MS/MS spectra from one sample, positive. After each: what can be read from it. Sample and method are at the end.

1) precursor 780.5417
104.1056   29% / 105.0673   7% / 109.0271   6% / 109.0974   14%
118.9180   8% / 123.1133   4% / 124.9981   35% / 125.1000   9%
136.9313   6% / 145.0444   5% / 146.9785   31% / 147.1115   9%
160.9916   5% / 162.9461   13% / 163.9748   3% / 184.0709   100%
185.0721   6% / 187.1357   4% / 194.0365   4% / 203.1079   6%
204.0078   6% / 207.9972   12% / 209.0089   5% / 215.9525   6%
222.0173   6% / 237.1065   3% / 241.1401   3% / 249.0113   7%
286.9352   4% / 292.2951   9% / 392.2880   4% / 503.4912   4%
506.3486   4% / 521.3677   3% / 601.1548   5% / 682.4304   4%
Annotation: Tentative composition C42H80NNaO8P+. Another ion of the same compound would help confirm this. RT = 1007 s Collision energy 60.
Assigned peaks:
m/z 104.1056 C5H14NO+
m/z 109.0271 C6H5O2+
m/z 207.9972 C3H8NNaO6P+
m/z 249.0113 C6H11NaO7P+
m/z 292.2951 C18H39NNa+

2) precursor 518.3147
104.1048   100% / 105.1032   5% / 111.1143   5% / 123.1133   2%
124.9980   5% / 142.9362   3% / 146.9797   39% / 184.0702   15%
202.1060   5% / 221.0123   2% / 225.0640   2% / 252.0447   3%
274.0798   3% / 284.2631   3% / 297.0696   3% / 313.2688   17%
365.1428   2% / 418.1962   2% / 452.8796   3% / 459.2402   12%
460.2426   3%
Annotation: The ion is C24H50NNaO7P+. This scan alone may not settle the call. Much of the strong signal is not assigned to this ion. RT = 1008 s Collision energy 39.

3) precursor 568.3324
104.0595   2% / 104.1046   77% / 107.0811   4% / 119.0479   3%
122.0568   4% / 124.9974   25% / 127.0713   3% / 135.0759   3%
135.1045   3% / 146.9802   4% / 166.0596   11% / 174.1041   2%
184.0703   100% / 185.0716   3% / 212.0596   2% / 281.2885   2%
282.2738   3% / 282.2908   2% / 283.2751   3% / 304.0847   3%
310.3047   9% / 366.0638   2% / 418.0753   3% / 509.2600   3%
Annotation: The ion is C28H52NNaO7P+. Another ion of the same compound would help confirm this. RT = 1011 s Collision energy 43.

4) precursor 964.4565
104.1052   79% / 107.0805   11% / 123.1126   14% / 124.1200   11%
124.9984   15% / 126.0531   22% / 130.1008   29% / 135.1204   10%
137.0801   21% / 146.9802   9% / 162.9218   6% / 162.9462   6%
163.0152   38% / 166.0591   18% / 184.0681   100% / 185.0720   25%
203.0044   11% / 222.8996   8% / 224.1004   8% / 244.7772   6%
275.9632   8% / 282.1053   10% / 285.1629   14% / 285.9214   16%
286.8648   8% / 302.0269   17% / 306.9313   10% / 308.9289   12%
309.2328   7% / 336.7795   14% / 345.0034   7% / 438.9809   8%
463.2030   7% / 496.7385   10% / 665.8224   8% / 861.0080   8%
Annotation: Small ions: 107.0805 C3H11N2O2+, 104.1052 C5H14NO+. Possible markers: 104.1052 (choline). RT = 1012 s Collision energy 75.

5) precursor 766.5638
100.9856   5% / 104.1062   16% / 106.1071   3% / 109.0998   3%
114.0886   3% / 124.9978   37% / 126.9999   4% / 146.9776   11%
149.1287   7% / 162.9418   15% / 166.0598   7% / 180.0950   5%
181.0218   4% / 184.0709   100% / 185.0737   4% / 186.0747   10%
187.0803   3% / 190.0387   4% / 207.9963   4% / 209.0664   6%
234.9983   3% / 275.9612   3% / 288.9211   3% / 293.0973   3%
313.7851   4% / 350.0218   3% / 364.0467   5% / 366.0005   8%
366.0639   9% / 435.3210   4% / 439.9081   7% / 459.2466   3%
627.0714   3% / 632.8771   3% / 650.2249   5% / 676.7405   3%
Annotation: The ion is C44H81NO7P+. This scan alone may not settle the call. RT = 1013 s Collision energy 59.
Assigned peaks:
m/z 100.9856 C3HO4+
m/z 104.1062 C5H14NO+
m/z 124.9978 C2H6O4P+
m/z 162.9418 C3O6P+
m/z 184.0709 C5H15NO4P+

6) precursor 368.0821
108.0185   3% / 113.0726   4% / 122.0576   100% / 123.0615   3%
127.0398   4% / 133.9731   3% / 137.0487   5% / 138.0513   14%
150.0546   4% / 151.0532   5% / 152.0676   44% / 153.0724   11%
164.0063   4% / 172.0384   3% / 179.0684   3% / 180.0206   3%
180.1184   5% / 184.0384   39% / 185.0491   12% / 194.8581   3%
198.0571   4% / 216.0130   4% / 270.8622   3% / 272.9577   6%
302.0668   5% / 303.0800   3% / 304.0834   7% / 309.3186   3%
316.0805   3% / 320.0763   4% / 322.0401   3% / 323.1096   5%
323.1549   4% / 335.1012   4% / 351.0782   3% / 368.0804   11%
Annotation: The ion is C16H16F2N3O3S+. RT = 1013 s Collision energy 27.

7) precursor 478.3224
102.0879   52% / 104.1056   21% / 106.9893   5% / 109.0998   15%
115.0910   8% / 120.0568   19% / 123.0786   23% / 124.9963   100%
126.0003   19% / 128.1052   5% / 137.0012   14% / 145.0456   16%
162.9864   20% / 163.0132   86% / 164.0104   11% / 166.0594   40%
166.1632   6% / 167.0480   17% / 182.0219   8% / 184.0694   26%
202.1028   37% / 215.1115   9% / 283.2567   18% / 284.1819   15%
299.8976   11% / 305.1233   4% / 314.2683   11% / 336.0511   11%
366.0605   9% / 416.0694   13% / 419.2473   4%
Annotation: Small ions: 109.0998 C8H13+, 104.1056 C5H14NO+. Possible markers: 104.1056 (choline). RT = 1020 s Collision energy 35.8.

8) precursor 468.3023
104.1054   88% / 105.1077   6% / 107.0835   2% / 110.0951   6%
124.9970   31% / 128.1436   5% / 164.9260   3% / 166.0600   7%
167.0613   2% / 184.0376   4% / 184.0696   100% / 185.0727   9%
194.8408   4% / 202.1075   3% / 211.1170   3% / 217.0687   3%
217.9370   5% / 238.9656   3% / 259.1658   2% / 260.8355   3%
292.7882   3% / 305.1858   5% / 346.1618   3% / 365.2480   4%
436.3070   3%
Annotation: The ion is C22H47NO7P+. This scan alone may not settle the call. RT = 1022 s Collision energy 35.

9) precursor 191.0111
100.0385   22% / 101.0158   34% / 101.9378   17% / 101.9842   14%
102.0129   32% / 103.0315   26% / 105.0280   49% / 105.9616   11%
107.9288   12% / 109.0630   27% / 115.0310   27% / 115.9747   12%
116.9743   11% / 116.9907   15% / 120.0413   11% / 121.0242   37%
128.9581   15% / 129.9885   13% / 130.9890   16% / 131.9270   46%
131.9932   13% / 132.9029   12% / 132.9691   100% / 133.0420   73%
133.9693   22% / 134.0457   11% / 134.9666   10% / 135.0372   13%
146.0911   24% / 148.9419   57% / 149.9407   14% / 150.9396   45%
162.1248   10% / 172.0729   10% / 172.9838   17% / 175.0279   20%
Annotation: Small ions: 100.0385 C4H6NO2+. RT = 1039 s Collision energy 13.

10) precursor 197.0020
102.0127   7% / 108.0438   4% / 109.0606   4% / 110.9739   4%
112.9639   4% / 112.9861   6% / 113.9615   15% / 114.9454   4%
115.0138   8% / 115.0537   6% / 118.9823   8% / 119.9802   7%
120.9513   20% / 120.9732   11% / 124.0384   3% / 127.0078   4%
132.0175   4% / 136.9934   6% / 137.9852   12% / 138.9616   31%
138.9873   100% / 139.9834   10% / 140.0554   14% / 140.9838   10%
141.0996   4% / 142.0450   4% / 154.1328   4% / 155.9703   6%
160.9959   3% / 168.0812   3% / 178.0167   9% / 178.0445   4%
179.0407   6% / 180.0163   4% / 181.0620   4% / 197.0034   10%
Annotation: Reads as inorganic or metal-containing ion. This scan alone may not settle the call. RT = 1043 s Collision energy 13.3.

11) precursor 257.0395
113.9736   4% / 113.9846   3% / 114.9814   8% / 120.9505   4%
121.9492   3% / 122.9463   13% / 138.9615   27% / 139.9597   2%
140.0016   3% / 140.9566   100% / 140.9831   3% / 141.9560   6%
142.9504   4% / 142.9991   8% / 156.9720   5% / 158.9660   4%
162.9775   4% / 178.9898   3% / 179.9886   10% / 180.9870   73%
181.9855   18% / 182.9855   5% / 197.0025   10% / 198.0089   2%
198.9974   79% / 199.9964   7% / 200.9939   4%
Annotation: Ranked ion formulas (unconfirmed): C10H13N2O2S2+ (47% of fragment height). RT = 1046 s Collision energy 18.1.

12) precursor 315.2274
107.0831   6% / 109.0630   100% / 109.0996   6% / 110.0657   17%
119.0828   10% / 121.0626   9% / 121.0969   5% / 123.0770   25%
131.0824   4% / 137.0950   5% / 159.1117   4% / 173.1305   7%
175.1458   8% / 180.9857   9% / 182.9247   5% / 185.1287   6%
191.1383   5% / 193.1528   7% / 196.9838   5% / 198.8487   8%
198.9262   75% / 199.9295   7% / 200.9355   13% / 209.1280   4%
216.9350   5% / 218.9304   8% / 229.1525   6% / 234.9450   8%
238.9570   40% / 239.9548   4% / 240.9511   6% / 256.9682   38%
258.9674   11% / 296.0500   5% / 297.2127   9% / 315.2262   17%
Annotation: Small ions: 109.0996 C8H13+. RT = 1050 s Collision energy 23.

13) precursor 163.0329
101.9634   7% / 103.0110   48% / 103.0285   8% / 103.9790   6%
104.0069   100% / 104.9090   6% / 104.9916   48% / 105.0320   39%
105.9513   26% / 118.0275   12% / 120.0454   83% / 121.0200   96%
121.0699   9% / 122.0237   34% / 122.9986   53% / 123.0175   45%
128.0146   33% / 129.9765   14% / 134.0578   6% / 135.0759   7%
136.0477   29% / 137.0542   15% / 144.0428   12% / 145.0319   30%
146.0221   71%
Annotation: Precursor loses C2H4O2 to 103.0110. RT = 1055 s Collision energy 11.

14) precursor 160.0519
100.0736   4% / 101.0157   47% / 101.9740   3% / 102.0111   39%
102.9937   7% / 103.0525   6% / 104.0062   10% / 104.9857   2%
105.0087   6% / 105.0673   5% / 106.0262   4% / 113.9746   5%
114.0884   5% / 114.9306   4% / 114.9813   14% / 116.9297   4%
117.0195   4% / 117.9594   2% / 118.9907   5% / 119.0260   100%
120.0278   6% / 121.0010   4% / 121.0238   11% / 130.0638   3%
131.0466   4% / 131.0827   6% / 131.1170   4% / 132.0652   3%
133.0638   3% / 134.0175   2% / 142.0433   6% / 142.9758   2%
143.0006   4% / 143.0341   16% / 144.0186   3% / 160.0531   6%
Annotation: Small ions: 103.0525 C8H7+. RT = 1061 s Collision energy 10.

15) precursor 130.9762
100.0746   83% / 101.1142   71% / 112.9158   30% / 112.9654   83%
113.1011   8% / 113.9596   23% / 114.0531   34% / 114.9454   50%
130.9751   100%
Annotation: Reads as inorganic or metal-containing ion. This scan alone may not settle the call. RT = 1078 s Collision energy 8.

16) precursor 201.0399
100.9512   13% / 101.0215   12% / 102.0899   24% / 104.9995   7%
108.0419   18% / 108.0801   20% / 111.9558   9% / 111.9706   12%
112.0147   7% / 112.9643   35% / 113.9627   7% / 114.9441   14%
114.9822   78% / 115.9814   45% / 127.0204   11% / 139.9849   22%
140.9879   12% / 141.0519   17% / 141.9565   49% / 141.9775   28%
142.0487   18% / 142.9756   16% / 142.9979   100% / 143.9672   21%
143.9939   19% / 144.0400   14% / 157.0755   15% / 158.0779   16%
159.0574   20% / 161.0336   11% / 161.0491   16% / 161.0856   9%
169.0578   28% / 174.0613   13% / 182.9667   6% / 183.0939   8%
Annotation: Small ions: 108.0801 C7H10N+. RT = 1090 s Collision energy 14.

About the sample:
Sample origin: Homo sapiens
MS platform: Agilent 6550 QTOF
Clinical group: unexplained infertility
Method: RPLC positive mode
Material: follicular fluid
Sample: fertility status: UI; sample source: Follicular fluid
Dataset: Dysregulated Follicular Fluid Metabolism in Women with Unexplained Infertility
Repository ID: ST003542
